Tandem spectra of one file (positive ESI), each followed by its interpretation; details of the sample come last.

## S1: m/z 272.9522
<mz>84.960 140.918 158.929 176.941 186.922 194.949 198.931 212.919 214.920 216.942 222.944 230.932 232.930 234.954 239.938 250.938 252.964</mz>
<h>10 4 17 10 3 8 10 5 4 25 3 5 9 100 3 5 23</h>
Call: Likely inorganic or metal-containing ion. (p = 0.80). tR 2.6 min.

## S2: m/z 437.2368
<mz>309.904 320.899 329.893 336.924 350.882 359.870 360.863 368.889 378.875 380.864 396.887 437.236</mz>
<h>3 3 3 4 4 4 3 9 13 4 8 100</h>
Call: Composition C18H38NaO10+; not identified further. This ion alone may not settle the call. tR 3.0 min.

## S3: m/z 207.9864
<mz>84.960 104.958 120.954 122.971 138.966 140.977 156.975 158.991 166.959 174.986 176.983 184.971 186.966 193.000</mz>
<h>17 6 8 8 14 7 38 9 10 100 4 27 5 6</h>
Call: Likely inorganic or metal-containing ion. (p = 0.80). tR 3.6 min.

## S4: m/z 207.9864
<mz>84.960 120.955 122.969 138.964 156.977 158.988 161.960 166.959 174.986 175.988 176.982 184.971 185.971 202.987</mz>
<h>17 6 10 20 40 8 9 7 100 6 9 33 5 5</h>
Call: Likely inorganic or metal-containing ion. (p = 0.80). tR 4.1 min.

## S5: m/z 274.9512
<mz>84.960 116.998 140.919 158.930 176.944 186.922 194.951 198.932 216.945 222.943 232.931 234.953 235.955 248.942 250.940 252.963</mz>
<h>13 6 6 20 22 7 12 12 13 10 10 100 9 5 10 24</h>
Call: Likely inorganic or metal-containing ion. (p = 0.80). tR 5.4 min.

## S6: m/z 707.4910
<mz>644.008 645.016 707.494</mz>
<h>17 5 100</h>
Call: Tentative composition C35H72NaO12+. This ion alone may not settle the call. tR 7.6 min.

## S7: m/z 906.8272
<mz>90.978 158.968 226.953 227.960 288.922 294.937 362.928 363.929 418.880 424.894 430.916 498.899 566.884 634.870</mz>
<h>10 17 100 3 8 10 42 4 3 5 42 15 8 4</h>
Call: Reads as salt cluster ion (C13H13O26Na14+). (p = 0.90). tR 12.2 min.

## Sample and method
MS platform: impact
Method: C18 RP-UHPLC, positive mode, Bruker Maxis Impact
Run type: blank
Data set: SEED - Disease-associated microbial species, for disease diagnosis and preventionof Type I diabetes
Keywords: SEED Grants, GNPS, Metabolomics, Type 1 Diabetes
